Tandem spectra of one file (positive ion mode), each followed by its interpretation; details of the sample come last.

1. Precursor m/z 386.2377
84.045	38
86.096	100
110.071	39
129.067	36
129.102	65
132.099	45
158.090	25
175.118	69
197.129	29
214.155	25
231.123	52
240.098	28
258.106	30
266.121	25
Fragments with one fitting formula: 110.071 C5H8N3+, 86.096 C5H12N+, 84.045 C4H6NO+. No confident formula. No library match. Retention 3.5 min.

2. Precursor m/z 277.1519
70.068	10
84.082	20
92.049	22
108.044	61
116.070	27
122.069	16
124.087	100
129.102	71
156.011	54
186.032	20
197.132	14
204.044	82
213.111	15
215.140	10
Fragments with one fitting formula: 124.087 C6H10N3+, 116.070 C5H10NO2+, 108.044 C6H6NO+, 92.049 C6H6N+, 84.082 C5H10N+. No confident formula. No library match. Retention 3.0 min.

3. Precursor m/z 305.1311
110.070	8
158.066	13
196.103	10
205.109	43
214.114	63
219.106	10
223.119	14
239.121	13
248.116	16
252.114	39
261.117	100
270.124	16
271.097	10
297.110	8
Tentative formulas, best first: C16H21N2O2S+, score 0.17. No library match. Retention 3.0 min.

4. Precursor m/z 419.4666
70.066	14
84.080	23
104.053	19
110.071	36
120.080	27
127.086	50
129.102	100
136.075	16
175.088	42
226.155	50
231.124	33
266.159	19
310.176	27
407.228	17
Fragments with one fitting formula: 110.071 C5H8N3+, 84.080 C5H10N+. No confident formula. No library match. Retention 3.3 min.

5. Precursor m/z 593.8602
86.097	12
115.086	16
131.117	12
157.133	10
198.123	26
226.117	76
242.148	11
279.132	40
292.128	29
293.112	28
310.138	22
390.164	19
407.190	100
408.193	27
Fragments with one fitting formula: 115.086 C5H11N2O+, 86.097 C5H12N+. No confident formula. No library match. Retention 3.4 min.

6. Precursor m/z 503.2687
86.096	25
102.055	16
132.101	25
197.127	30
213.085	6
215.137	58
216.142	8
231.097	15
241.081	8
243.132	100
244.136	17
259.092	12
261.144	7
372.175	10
Composition C22H39N4O9+; not identified further. Retention 3.4 min.

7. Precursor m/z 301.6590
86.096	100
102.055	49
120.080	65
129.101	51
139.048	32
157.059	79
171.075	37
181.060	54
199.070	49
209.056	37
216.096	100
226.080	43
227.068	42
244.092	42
Fragments with one fitting formula: 86.096 C5H12N+. No confident formula. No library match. Retention 3.6 min.

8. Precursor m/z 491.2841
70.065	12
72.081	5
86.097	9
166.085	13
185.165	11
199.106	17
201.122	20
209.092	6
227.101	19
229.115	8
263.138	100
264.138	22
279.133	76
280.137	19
Tentative composition C25H39N4O6+. Retention 3.5 min.
Annotated peaks: 279.133 C14H19N2O4+; 263.138 C14H19N2O3+; 229.115 C5H17N4O6+; 227.101 C10H15N2O4+; 209.092 C10H13N2O3+; 185.165 C10H21N2O+; 166.085 C9H12NO2+; 86.097 C5H12N+; 72.081 C4H10N+; 70.065 C4H8N+

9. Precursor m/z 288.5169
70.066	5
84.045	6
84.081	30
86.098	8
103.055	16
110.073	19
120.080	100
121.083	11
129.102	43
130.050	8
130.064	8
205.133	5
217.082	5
Fragments with one fitting formula: 84.081 C5H10N+, 84.045 C4H6NO+. No confident formula. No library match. Retention 2.8 min.

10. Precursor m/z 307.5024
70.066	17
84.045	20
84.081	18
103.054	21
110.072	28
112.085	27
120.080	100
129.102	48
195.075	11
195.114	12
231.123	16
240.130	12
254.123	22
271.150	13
Fragments with one fitting formula: 103.054 C8H7+, 84.081 C5H10N+, 84.045 C4H6NO+, 70.066 C4H8N+. No confident formula. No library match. Retention 3.1 min.

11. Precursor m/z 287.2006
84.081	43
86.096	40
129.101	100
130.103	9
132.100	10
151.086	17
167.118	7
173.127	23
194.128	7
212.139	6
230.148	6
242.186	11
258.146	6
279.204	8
Fragments with one fitting formula: 86.096 C5H12N+, 84.081 C5H10N+. No confident formula. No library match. Retention 3.4 min.

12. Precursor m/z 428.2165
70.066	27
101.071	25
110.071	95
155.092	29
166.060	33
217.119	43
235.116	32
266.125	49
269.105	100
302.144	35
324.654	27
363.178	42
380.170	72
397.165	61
Fragments with one fitting formula: 155.092 C6H11N4O+, 101.071 C4H9N2O+, 70.066 C4H8N+. No confident formula. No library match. Retention 3.1 min.

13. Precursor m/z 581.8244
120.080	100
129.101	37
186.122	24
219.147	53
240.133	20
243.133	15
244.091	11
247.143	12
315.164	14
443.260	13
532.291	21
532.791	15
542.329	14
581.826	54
No confident formula. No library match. Retention 3.4 min.

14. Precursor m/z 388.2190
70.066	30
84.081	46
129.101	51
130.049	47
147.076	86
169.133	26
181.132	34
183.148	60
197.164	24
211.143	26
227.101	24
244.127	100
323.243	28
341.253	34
Fragments with one fitting formula: 147.076 C5H11N2O3+, 130.049 C5H8NO3+, 84.081 C5H10N+, 70.066 C4H8N+. No confident formula. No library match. Retention 3.4 min.

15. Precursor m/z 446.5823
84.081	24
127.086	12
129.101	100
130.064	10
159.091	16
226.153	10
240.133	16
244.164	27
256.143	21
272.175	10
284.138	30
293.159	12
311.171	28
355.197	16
Fragments with one fitting formula: 130.064 C9H8N+, 84.081 C5H10N+. No confident formula. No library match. Retention 3.5 min.

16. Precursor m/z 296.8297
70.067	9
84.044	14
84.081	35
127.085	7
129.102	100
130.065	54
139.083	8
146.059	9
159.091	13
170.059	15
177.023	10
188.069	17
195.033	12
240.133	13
Fragments with one fitting formula: 84.081 C5H10N+, 84.044 C4H6NO+. No confident formula. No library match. Retention 3.1 min.

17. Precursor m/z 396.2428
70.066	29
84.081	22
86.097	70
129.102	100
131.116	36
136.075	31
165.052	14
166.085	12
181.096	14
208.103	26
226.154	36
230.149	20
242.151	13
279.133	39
Fragments with one fitting formula: 86.097 C5H12N+, 84.081 C5H10N+, 70.066 C4H8N+. No confident formula. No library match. Retention 3.5 min.

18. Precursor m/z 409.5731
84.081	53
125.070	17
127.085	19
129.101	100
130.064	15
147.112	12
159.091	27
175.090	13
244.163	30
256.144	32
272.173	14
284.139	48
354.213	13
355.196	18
Fragments with one fitting formula: 159.091 C10H11N2+, 147.112 C6H15N2O2+, 130.064 C9H8N+, 84.081 C5H10N+. No confident formula. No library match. Retention 3.2 min.

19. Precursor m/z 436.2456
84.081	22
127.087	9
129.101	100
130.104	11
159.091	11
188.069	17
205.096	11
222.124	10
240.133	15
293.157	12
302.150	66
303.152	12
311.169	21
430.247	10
Fragments with one fitting formula: 159.091 C10H11N2+, 127.087 C6H11N2O+, 84.081 C5H10N+. No confident formula. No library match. Retention 3.5 min.

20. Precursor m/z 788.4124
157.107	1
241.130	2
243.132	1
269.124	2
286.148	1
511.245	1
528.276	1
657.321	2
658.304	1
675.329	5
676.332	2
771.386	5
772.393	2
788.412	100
Tentative composition C33H58N9O13+. Retention 3.4 min.
Annotated peaks: 788.412 precursor; 772.393 C33H56N8O13+•; 771.386 C33H55N8O13+ loss of NH3; 675.329 C27H47N8O12+; 511.245 C17H35N8O10+; 241.130 C10H17N4O3+

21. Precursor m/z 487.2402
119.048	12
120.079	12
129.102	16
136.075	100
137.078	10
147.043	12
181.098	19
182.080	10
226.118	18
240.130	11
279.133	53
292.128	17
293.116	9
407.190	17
No confident formula. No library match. Retention 3.5 min.

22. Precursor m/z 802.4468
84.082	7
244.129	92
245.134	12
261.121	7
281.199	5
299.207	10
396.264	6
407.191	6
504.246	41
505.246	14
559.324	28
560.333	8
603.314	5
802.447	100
Tentatively CC(NC(=O)C(N)CCCCN)C(=O)NC(C(=O)N1CCCC1C(=O)NC(Cc1ccc(O)cc1)C(=O)N1CCCC1C(=O)NC(CCC(N)=O)C(=O)O)C(C)C or a related isomer (C38H59N9O10, [M+H]+). Class: Carboxylic acids and derivatives. Retention 2.9 min.
Structure candidates for C38H59N9O10 [M+H]+, most likely first: 0.52 CC(NC(=O)C(N)CCCCN)C(=O)NC(C(=O)N1CCCC1C(=O)NC(Cc1ccc(O)cc1)C(=O)N1CCCC1C(=O)NC(CCC(N)=O)C(=O)O)C(C)C; 0.04 CC(N)C(=O)NC(CCCCN)C(=O)NC(C(=O)N1CCCC1C(=O)NC(Cc1ccc(O)cc1)C(=O)N1CCCC1C(=O)NC(CCC(N)=O)C(=O)O)C(C)C (in silico); 0.44 other
Annotated peaks: 802.447 precursor; 505.246 C28H33N4O5+; 299.207 C14H27N4O3+

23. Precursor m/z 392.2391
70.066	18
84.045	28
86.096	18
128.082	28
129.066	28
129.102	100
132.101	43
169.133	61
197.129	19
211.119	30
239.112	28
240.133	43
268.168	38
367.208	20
Fragments with one fitting formula: 129.066 C5H9N2O2+, 86.096 C5H12N+, 84.045 C4H6NO+. Tentative formulas, best first: C17H34N3O7+, score 0.15. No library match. Retention 3.1 min.

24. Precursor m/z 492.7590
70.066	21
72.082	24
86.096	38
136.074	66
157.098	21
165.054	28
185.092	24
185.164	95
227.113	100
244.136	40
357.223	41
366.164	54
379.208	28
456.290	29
Fragments with one fitting formula: 86.096 C5H12N+, 70.066 C4H8N+. No confident formula. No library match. Retention 3.4 min.

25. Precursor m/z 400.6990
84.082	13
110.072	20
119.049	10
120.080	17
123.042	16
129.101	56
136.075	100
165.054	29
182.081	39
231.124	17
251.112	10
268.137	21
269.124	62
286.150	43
No confident formula. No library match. Retention 3.4 min.

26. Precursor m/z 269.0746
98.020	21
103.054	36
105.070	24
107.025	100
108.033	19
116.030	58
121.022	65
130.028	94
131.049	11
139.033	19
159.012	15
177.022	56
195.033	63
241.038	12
Fragments with one fitting formula: 105.070 C8H9+, 103.054 C8H7+. No confident formula. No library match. Retention 3.1 min.

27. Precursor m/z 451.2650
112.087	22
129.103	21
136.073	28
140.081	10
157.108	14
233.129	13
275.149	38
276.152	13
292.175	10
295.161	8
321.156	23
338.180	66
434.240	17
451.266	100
Tentatively Arg-Tyr-Ile, CCC(C)C(NC(=O)C(Cc1ccc(O)cc1)NC(=O)C(N)CCCN=C(N)N)C(=O)O or a related isomer (C21H34N6O5, [M+H]+). Class: Polypeptides. Retention 3.2 min.
Annotated peaks: 451.266 precursor; 434.240 C21H32N5O5+ loss of NH3; 338.180 C15H24N5O4+; 321.156 C15H21N4O4+; 292.175 C14H22N5O2+; 275.149 C14H19N4O2+; 233.129 C13H17N2O2+; 157.108 C6H13N4O+; 140.081 C6H10N3O+; 129.103 C6H13N2O+; 112.087 C5H10N3+

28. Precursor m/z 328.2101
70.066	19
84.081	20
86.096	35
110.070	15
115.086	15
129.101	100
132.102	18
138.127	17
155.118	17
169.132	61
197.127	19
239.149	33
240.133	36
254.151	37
Fragments with one fitting formula: 155.118 C8H15N2O+, 138.127 C9H16N+, 132.102 C6H14NO2+, 115.086 C5H11N2O+, 110.070 C5H8N3+, 86.096 C5H12N+, 84.081 C5H10N+. No confident formula. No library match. Retention 3.0 min.

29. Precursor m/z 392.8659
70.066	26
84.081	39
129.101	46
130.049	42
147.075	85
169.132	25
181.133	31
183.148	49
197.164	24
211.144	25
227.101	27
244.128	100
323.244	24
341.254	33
Fragments with one fitting formula: 147.075 C5H11N2O3+, 130.049 C5H8NO3+, 84.081 C5H10N+, 70.066 C4H8N+. No confident formula. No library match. Retention 3.4 min.

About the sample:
Source given for the study: food fermentation metagenome
Mass spectrometer: maXis
Preparation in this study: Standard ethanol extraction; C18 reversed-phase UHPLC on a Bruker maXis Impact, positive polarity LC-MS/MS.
Study design: Untargeted metabolomics of a wide range of commercial cheeses from the Global FoodOmics project, extracted with ethanol. The design compares cheese types and styles, with blanks and standards as controls.
Sample: material: washed cheese; food category: Cheese_cow_soft_not_bloomy; method: C18 RP-UHPLC, positive, maXis Impact; extract: ethanol
Study: GFOP - Food - Plate7 cheese
Tags: Global FoodOmics Food cheese untargeted
Accession: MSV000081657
